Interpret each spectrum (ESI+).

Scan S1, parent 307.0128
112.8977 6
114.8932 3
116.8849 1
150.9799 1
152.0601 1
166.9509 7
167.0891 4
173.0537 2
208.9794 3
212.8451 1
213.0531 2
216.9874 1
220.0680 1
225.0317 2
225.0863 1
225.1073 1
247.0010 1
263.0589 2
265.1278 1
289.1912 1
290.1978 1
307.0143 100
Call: Best ion formula, uncertain: C15H9NaO4P+. RT 0.5 min.

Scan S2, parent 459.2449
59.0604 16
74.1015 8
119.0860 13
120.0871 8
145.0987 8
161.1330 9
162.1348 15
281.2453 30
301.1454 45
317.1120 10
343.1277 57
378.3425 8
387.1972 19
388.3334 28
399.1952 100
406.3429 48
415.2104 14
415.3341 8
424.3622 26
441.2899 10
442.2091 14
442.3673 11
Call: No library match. No confident formula. Fragments with one fitting formula: 161.1330 C12H17+, 119.0860 C9H11+, 59.0604 C2H7N2+. RT 0.9 min.

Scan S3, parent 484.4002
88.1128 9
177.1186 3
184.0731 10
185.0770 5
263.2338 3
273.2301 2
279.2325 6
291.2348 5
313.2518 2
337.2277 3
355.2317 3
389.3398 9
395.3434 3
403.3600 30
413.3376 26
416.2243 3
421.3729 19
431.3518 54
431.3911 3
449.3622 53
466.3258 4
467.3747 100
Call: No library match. Tentative formulas, best first: C28H54NO5+, score 0.93. Under C28H54NO5+: fragment formulas: 467.3747 C28H51O5+, 449.3622 C28H49O4+, 431.3518 C28H47O3+, 389.3398 C26H45O2+, 279.2325 C18H31O2+. Neutral losses: NH3 to 467.3747, H2O + NH3 to 449.3622. RT 1.2 min.

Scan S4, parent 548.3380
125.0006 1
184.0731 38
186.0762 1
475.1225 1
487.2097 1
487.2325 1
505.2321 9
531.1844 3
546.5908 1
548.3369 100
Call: Likely formula C27H50NO8P ([M+H]+, ion C27H51NO8P+). (p = 0.70). RT 1.3 min.
Assigned peaks: 184.0731: C5H15NO4P+ | 548.3369: precursor

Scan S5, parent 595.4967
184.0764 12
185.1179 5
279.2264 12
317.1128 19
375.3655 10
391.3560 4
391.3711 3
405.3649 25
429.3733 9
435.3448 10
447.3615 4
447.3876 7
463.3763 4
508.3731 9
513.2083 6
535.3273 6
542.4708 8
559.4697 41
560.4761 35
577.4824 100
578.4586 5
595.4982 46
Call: Likely formula C36H66O6 ([M+H]+, ion C36H67O6+). (p = 0.83). RT 2.2 min.
Assigned peaks: 185.1179: C10H17O3+ | 435.3448: C27H47O4+ | 463.3763: C29H51O4+ | 559.4697: C36H63O4+ (2 H2O lost) | 560.4761: C36H64O4+• | 577.4824: C36H65O5+ (H2O lost) | 595.4982: precursor

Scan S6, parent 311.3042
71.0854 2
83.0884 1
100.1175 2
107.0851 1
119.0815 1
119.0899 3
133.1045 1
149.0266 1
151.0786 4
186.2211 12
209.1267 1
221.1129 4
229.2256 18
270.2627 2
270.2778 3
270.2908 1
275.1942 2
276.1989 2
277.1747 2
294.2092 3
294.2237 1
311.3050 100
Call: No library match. No confident formula. Fragments with one fitting formula: 107.0851 C8H11+, 71.0854 C5H11+. RT 2.7 min.

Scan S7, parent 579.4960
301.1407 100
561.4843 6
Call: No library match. Tentative formulas, best first: C31H67N2O7+, score 0.16. RT 3.0 min.

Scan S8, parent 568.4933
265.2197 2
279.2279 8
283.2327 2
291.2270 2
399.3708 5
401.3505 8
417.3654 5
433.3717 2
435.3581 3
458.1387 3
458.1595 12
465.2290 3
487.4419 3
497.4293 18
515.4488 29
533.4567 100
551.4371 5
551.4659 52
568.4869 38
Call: Best ion formula, uncertain: C34H66NO5+. (p = 0.58). RT 3.0 min.
Assigned peaks: 515.4488: C34H59O3+ (2 H2O + NH3 lost) | 533.4567: C34H61O4+ (H2O + NH3 lost) | 551.4659: C34H63O5+ (NH3 lost) | 568.4869: precursor

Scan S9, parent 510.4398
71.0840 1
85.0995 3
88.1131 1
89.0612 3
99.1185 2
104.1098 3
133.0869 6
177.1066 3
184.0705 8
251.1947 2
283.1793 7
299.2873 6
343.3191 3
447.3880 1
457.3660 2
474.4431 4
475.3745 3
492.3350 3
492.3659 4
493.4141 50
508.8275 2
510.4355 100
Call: Best ion formula, uncertain: C27H60NO7+. This scan alone may not settle the call. RT 3.1 min.

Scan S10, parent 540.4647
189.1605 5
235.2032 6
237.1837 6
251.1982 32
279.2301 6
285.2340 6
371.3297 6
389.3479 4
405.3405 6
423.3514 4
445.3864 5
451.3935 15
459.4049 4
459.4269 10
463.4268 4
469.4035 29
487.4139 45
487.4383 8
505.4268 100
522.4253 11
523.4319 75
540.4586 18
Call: Best ion formula, uncertain: C32H62NO5+. (p = 0.73). RT 3.1 min.
Assigned peaks: 237.1837: C15H25O2+ | 279.2301: C18H31O2+ | 445.3864: C26H53O5+ (C6H9N lost) | 451.3935: C32H51O+ (H11NO4 lost) | 459.4049: C27H55O5+ (C5H7N lost) | 469.4035: C32H53O2+ (H9NO3 lost) | 487.4139: C32H55O3+ (2 H2O + NH3 lost) | 505.4268: C32H57O4+ (H2O + NH3 lost) | 522.4253: C32H58O5+• | 540.4586: precursor

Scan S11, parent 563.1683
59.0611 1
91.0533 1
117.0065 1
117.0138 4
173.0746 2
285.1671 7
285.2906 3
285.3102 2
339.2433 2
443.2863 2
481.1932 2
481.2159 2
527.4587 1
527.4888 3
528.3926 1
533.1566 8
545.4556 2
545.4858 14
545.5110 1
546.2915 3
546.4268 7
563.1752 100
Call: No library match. No confident formula. Neutral losses: CH2O to 533.1566. Fragments with one fitting formula: 59.0611 C2H7N2+. RT 3.3 min.

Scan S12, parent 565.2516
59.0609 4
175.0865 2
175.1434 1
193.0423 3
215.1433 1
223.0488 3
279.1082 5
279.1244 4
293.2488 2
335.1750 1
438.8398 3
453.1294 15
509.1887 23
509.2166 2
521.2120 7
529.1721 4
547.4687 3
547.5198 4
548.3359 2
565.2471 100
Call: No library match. No confident formula. Neutral losses: C4H8 to 509.1887. Fragments with one fitting formula: 59.0609 C2H7N2+. RT 3.6 min.

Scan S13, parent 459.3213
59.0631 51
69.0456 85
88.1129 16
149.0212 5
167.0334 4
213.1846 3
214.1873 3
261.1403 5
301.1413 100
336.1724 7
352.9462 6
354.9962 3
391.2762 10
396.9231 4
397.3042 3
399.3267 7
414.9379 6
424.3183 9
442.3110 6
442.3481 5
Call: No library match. No confident formula. Fragments with one fitting formula: 88.1129 C5H14N+, 69.0456 C3H5N2+. RT 3.7 min.

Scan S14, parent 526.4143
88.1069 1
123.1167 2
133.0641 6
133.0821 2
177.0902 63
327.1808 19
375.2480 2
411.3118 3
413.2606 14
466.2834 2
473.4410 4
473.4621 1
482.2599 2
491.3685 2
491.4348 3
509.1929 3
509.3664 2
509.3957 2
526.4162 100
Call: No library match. Tentative formulas, best first: C30H56NO6+, score 0.11. RT 4.3 min.

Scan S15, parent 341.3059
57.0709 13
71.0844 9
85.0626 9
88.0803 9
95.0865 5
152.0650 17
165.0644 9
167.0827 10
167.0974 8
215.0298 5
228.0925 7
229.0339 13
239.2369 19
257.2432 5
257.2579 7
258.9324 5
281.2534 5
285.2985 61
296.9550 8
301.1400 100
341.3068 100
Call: Best ion formula, uncertain: C21H41O3+. This spectrum alone may not be enough to confirm it. RT 4.7 min.

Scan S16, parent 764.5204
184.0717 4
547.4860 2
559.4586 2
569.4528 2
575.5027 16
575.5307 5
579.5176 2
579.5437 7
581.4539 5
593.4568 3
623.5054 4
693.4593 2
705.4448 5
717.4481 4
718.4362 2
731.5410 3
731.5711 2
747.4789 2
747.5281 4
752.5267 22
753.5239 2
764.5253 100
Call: Best ion formula, uncertain: C41H76NNaO8P+. Class: Glycerophospholipids. (p = 0.61). RT 5.6 min.
Assigned peaks: 579.5437: C39H72NaO+ | 705.4448: C38H67NaO8P+ (C3H9N lost) | 764.5253: precursor

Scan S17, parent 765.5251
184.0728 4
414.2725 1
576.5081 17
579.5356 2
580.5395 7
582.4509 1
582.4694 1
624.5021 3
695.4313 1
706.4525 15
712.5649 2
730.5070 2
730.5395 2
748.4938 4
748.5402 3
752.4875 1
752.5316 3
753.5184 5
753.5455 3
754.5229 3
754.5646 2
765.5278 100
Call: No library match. No confident formula. Neutral losses: NH3 to 748.4938, C3H9N to 706.4525, C2H8NO4P to 624.5021. RT 5.6 min.

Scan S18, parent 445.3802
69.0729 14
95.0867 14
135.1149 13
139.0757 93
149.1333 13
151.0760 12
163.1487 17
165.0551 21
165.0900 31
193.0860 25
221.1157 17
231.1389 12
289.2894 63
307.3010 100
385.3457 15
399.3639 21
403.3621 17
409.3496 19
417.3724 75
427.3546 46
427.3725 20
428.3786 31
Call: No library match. Tentative formulas, best first: C28H49N2O2+, score 0.90. The first would be C28H48N2O2 as [M+H]+. Under C28H49N2O2+: peaks explained: 385.3457 C27H45O+, 307.3010 C21H39O+, 289.2894 C21H37+, 231.1389 C15H19O2+, 165.0900 C10H13O2+, 163.1487 C12H19+, 151.0760 C9H11O2+, 149.1333 C11H17+, 139.0757 C8H11O2+. RT 6.0 min.

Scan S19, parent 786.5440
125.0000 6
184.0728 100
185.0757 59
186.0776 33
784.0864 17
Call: Best ion formula, uncertain: C42H78N2O9P+. What was isolated is the M+1 isotope of that ion. (p = 0.61). RT 6.4 min.

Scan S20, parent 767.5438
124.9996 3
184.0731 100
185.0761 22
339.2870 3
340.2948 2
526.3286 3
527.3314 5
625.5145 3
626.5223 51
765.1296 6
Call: The ion is C43H77NO8P+. Class: Glycerophospholipids. What was isolated is the M+1 isotope of that ion. (p = 0.95). RT 6.6 min.

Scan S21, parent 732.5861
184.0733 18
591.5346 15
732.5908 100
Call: Likely formula C41H82NO7P ([M+H]+, ion C41H83NO7P+). Class: Glycerophospholipids. (p = 0.87). RT 7.1 min.
Assigned peaks: 184.0733: C5H15NO4P+ | 591.5346: C38H71O4+ | 732.5908: precursor

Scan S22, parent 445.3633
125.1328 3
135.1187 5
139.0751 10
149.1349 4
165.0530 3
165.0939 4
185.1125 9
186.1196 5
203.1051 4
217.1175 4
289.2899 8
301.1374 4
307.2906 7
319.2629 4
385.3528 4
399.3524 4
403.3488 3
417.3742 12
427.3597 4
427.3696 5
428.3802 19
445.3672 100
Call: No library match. No confident formula. Fragments with one fitting formula: 125.1328 C9H17+. RT 7.5 min.

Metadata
Run details: run type: pooled QC
Data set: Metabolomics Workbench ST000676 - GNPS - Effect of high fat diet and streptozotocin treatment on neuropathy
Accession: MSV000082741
